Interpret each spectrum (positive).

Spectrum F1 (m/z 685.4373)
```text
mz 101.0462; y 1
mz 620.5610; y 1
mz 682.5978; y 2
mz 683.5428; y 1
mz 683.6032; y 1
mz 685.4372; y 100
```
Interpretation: Ion formula C42H63NaO4P+; adduct and structure open. Another ion of the same compound would help confirm this. RT = 11.1 min

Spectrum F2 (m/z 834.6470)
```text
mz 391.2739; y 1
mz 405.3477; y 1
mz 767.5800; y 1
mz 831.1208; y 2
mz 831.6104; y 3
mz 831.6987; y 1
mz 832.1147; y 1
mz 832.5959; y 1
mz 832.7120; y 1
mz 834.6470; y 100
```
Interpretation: Ion formula probably C47H89NNaO9+. Another ion of the same compound would help confirm this. RT = 11.2 min

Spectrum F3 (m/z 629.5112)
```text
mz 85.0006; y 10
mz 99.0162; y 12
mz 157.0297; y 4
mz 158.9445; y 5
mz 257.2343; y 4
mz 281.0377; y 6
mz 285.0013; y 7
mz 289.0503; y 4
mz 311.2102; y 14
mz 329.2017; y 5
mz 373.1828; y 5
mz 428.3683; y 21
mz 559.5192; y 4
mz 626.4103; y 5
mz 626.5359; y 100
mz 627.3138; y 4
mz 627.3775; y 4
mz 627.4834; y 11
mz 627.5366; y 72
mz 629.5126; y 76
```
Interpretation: Reads as inorganic or metal-containing ion. Estimated probability 0.80. RT = 11.8 min

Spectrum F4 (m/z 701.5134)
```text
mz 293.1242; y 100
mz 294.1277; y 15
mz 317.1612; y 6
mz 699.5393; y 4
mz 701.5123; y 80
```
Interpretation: Tentative formulas, best first: C38H73N2O7S+ 0.11. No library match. RT = 12.0 min

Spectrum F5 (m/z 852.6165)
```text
mz 85.0718; y 7
mz 99.0897; y 3
mz 113.1070; y 5
mz 127.1233; y 3
mz 141.1421; y 3
mz 155.1588; y 4
mz 169.1753; y 3
mz 183.1915; y 2
mz 184.0549; y 10
mz 253.2765; y 3
mz 309.3048; y 2
mz 323.2639; y 2
mz 425.2972; y 4
mz 428.3092; y 9
mz 429.3151; y 3
mz 665.5870; y 5; id C45H77O3+ (loss of C3H10NO6P)
mz 666.5923; y 2
mz 667.6026; y 100; id C45H79O3+ (loss of C3H8NO6P)
mz 668.6069; y 46
mz 669.6109; y 12
mz 796.5218; y 3
```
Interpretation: Ion formula probably C48H87NO9P+. Estimated probability 0.52. RT = 12.2 min

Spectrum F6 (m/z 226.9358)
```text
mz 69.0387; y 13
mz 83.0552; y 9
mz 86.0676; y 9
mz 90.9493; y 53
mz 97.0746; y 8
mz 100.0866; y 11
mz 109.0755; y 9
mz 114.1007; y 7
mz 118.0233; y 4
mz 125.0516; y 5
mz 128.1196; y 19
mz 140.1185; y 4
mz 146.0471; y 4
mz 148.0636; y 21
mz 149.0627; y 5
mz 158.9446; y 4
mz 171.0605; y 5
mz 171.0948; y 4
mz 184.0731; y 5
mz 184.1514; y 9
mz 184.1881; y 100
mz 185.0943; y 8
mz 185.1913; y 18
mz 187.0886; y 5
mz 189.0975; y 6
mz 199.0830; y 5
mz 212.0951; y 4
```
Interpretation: Reads as inorganic or metal-containing ion. This scan alone may not settle the call. Estimated probability 0.78. RT = 12.2 min

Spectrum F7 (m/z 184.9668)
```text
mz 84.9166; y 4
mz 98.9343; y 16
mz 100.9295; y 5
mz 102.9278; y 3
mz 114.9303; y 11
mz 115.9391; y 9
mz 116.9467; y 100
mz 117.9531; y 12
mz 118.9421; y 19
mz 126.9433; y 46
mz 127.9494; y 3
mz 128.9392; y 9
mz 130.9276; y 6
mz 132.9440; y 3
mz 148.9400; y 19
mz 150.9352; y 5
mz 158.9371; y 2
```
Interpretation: Reads as inorganic or metal-containing ion. Estimated probability 0.80. RT = 12.3 min

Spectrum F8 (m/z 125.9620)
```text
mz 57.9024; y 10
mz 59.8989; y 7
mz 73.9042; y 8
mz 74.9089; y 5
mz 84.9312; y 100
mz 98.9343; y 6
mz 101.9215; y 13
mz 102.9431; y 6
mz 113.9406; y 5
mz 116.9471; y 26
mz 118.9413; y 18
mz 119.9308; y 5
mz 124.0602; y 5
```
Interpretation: Reads as inorganic or metal-containing ion. Estimated probability 0.80. RT = 12.3 min

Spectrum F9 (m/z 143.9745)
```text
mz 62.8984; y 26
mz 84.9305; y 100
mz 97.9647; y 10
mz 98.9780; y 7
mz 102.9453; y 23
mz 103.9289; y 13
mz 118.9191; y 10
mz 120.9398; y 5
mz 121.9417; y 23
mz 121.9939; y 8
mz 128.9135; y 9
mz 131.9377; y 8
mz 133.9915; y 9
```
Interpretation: Reads as inorganic or metal-containing ion. Estimated probability 0.80. RT = 12.3 min

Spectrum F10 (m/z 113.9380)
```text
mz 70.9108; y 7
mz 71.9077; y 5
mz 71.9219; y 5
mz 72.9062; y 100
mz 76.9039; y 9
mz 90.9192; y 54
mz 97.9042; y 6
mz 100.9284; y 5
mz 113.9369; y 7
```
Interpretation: Reads as inorganic or metal-containing ion. Estimated probability 0.80. RT = 12.5 min

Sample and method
Species: Sarcophyton glaucum
Instrument: maXis
Extract: dichloromethane-methanol (1:1)
Method: C18 reverse phase, ESI positive, maXis
Material: soft coral, dried
Setting: marine, 5-30 m depth
Title: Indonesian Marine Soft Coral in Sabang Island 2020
